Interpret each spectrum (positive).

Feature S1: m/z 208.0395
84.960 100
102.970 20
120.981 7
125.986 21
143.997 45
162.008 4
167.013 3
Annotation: Reads as calcium adduct ion (CaC7H10N3O2+). Eluted at 16.0 min.

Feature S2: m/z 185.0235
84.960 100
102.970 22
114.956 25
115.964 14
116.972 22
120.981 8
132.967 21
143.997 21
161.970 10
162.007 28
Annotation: Reads as inorganic or metal-containing ion. Eluted at 16.0 min.

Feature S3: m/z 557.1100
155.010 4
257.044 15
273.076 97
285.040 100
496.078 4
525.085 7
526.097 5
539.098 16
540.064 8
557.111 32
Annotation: Likely formula C30H20O11 ([M+H]+, ion C30H21O11+). Eluted at 16.0 min.
Peak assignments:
- 557.111 C30H21O11+ precursor
- 539.098 C30H19O10+ (loss of H2O)
- 285.040 C15H9O6+
- 273.076 C15H13O5+
- 257.044 C14H9O5+

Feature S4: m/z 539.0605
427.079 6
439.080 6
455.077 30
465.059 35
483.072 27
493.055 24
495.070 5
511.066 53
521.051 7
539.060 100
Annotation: Losses from the precursor: H2O to 521.051, CO to 511.066, CH2O2 to 493.055, C2H2O3 to 465.059. Formula candidates: C27H16NaO11+ 0.13. Eluted at 16.0 min.

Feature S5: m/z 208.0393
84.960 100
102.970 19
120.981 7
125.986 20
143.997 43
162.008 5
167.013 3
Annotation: Reads as calcium adduct ion (CaC7H10N3O2+). Eluted at 16.1 min.

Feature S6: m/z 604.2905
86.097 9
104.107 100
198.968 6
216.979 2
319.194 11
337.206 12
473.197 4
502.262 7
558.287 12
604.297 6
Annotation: Losses from the precursor: CH2O2 to 558.287. By mass alone: 104.107 C5H14NO+, 86.097 C5H12N+. Eluted at 16.1 min.

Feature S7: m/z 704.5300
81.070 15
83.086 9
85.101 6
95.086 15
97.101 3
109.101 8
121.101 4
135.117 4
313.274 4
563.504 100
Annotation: Formula candidates: C38H74NO10+ 0.72. If C38H74NO10+: assigned ions: 563.504 C36H67O4+, 121.101 C9H13+, 109.101 C8H13+, 95.086 C7H11+, 85.101 C6H13+, 83.086 C6H11+, 81.070 C6H9+. Eluted at 16.1 min.

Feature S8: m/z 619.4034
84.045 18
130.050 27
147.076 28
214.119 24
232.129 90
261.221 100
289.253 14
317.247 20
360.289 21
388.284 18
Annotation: By mass alone: 147.076 C5H11N2O3+, 130.050 C5H8NO3+, 84.045 C4H6NO+. Formula candidates: C28H55N6O9+ 0.08. Eluted at 16.1 min.

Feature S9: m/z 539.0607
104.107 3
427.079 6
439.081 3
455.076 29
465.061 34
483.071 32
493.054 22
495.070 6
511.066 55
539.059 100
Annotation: Losses from the precursor: CO to 511.066, CO2 to 495.070, CH2O2 to 493.054, C2H2O3 to 465.061. By mass alone: 104.107 C5H14NO+. Formula candidates: C21H19N2O13S+ 0.27. Eluted at 16.2 min.

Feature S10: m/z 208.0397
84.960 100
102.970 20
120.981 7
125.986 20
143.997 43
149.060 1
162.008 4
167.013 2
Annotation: Reads as calcium adduct ion (CaC7H10N3O2+). Eluted at 16.2 min.

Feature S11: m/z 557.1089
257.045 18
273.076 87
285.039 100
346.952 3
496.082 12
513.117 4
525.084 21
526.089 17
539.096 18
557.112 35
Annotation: Likely formula C30H20O11 ([M+H]+, ion C30H21O11+). Eluted at 16.2 min.
Peak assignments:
- 557.112 C30H21O11+ precursor
- 539.096 C30H19O10+ (loss of H2O)
- 526.089 C29H18O10+•
- 525.084 C29H17O10+ (loss of CH4O)
- 513.117 C29H21O9+ (loss of CO2)
- 285.039 C15H9O6+
- 273.076 C15H13O5+
- 257.045 C14H9O5+

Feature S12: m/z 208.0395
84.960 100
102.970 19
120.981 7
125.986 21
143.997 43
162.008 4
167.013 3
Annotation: Reads as calcium adduct ion (CaC7H10N3O2+). Eluted at 16.3 min.

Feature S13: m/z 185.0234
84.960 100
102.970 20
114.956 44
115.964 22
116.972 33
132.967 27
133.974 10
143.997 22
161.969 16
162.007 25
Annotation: Reads as inorganic or metal-containing ion. Eluted at 16.3 min.

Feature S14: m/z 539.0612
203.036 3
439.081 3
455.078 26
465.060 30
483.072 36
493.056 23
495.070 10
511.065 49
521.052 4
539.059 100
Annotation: Losses from the precursor: CO to 511.065, CO2 to 495.070, CH2O2 to 493.056, C2H2O3 to 465.060. Eluted at 16.3 min.

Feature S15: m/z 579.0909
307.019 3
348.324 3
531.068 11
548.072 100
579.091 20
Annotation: Ion formula probably C30H20NaO11+. Eluted at 16.4 min.
Peak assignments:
- 579.091 C30H20NaO11+ precursor
- 548.072 C29H17NaO10+•
- 531.068 C29H16NaO9+ (loss of CH4O2)
Chance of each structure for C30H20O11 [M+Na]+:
- Fukugetin, O=C1c2c(O)cc(O)cc2OC(c2ccc(O)cc2)C1c1c(O)cc(O)c2c(=O)cc(-c3ccc(O)c(O)c3)oc12, p=27%
- something else, p=73%

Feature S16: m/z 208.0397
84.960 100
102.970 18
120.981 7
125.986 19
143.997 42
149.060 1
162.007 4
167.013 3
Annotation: Reads as calcium adduct ion (CaC7H10N3O2+). Eluted at 16.4 min.

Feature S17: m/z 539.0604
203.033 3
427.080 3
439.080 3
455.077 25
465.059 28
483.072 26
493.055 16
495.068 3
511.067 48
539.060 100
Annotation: Losses from the precursor: CO to 511.067, CH2O2 to 493.055, C2H2O3 to 465.059. Formula candidates: C27H16NaO11+ 0.11. Eluted at 16.4 min.

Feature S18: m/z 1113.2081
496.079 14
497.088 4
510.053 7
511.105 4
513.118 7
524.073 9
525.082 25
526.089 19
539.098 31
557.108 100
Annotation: Ion formula probably C60H41O22+. Some main peaks are unassigned, so the spectrum may be mixed. Eluted at 16.4 min.

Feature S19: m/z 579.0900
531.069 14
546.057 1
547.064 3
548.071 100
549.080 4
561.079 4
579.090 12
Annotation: Ion formula probably C30H20NaO11+. Eluted at 16.4 min.
Peak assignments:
- 579.090 C30H20NaO11+ precursor
- 561.079 C30H18NaO10+ (loss of H2O)
- 548.071 C29H17NaO10+•
- 531.069 C29H16NaO9+ (loss of CH4O2)

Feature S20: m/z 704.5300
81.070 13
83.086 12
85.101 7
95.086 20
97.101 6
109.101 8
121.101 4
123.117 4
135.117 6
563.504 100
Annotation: Formula candidates: C38H74NO10+ 0.81. If C38H74NO10+: main product ions: 563.504 C36H67O4+, 135.117 C10H15+, 123.117 C9H15+, 121.101 C9H13+, 109.101 C8H13+, 97.101 C7H13+, 95.086 C7H11+, 85.101 C6H13+, 83.086 C6H11+, 81.070 C6H9+. Eluted at 16.5 min.

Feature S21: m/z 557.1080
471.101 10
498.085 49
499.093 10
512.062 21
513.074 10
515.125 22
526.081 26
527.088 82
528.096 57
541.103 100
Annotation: Ion formula probably C30H21O11+. A better scan would help confirm this. Some main peaks are unassigned, so the spectrum may be mixed. Eluted at 16.5 min.

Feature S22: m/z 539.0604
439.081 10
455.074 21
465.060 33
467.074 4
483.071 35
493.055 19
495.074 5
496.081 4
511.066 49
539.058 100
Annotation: Losses from the precursor: CO to 511.066, CH2O2 to 493.055, C2H2O3 to 465.060. Eluted at 16.5 min.

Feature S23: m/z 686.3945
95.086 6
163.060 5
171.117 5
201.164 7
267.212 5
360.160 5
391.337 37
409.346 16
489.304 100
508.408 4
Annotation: Likely formula C35H56O10S ([M+NH4]+, ion C35H60NO10S+). Eluted at 16.5 min.
Peak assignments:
- 409.346 C29H45O+
- 391.337 C29H43+
- 360.160 C23H22NO3+
- 267.212 C20H27+
- 201.164 C15H21+
- 171.117 C13H15+
- 163.060 C6H11O5+
- 95.086 C7H11+

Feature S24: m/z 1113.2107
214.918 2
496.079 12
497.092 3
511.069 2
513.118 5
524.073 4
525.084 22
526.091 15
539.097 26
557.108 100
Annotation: Ion formula probably C60H41O22+. Some main peaks are unassigned, so the spectrum may be mixed. Eluted at 16.5 min.

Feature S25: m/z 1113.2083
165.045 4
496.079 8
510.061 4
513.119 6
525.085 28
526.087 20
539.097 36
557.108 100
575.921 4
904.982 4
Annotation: Ion formula probably C60H41O22+. Some main peaks are unassigned, so the spectrum may be mixed. Eluted at 16.5 min.

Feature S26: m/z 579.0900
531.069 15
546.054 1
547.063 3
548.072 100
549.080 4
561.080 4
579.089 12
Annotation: Ion formula probably C30H20NaO11+. Eluted at 16.6 min.
Peak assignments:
- 579.089 C30H20NaO11+ precursor
- 561.080 C30H18NaO10+ (loss of H2O)
- 548.072 C29H17NaO10+•
- 531.069 C29H16NaO9+ (loss of CH4O2)

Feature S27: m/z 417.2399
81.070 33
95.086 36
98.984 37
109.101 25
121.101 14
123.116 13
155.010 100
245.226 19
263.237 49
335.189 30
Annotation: Ion formula probably C21H38O6P+. Eluted at 16.6 min.
Peak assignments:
- 263.237 C18H31O+
- 245.226 C18H29+
- 155.010 C3H8O5P+
- 123.116 C9H15+
- 121.101 C9H13+
- 109.101 C8H13+
- 98.984 H4O4P+
- 95.086 C7H11+
- 81.070 C6H9+
Chance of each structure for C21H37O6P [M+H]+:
- CPA(18:2(9Z,12Z)/0:0), CCCCCC=CCC=CCCCCCCCC(=O)OCC1COP(=O)(O)O1, p=43%
- something else, p=57%

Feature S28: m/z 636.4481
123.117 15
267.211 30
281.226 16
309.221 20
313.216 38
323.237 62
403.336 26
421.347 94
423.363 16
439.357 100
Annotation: Likely formula C36H58O8 ([M+NH4]+, ion C36H62NO8+). Eluted at 16.6 min.
Peak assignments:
- 439.357 C30H47O2+
- 423.363 C30H47O+
- 323.237 C23H31O+
- 313.216 C21H29O2+
- 309.221 C22H29O+
- 281.226 C21H29+
- 267.211 C20H27+
- 123.117 C9H15+

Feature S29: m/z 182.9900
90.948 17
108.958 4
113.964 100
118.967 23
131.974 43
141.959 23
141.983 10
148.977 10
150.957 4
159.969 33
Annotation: Reads as inorganic or metal-containing ion. Eluted at 16.6 min.

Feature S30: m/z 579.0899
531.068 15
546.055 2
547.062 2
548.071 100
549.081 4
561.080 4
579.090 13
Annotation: Ion formula probably C30H20NaO11+. Eluted at 16.6 min.
Peak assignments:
- 579.090 C30H20NaO11+ precursor
- 549.081 C29H18NaO10+ (loss of CH2O)
- 548.071 C29H17NaO10+•
- 531.068 C29H16NaO9+ (loss of CH4O2)

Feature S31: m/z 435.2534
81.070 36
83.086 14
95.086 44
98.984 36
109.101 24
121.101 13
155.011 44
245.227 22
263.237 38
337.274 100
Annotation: Tentatively the lipid LPA 18:2 (C21H39O7P, [M+H]+). Eluted at 16.7 min.
Peak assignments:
- 337.274 C21H37O3+ (loss of H3PO4)
- 263.237 C18H31O+
- 245.227 C18H29+
- 155.011 C3H8O5P+
- 121.101 C9H13+
- 109.101 C8H13+
- 98.984 H4O4P+
- 95.086 C7H11+
- 83.086 C6H11+
- 81.070 C6H9+

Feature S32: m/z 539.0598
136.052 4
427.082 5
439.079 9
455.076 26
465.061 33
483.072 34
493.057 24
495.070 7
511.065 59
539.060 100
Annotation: Losses from the precursor: CO to 511.065, CO2 to 495.070, C2H2O3 to 465.061. Eluted at 16.7 min.

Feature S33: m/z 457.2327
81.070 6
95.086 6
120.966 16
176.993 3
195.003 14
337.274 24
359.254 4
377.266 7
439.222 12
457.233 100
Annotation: Composition C21H39NaO7P+; not identified further. Likely class: Glycerophospholipids. Eluted at 16.8 min.
Peak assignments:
- 457.233 C21H39NaO7P+ precursor
- 439.222 C21H37NaO6P+ (loss of H2O)
- 377.266 C21H38NaO4+ (loss of HPO3)
- 359.254 C21H36NaO3+ (loss of H3PO4)
- 195.003 C3H9NaO6P+
- 176.993 C3H7NaO5P+
- 95.086 C7H11+
- 81.070 C6H9+

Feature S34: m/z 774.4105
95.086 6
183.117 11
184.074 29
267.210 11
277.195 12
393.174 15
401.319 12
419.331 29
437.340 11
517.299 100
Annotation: By mass alone: 95.086 C7H11+. Eluted at 16.8 min.

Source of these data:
Species: Fusarium culmorum
MS platform: Q-Exactive
Preparation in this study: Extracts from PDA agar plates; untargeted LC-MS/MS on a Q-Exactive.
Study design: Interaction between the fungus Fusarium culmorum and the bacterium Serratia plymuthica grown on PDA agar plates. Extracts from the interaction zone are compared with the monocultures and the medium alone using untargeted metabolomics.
Treatment: monoculture
Medium: PDA agar
Project: Fusarium - Serratia Interaction
Accession: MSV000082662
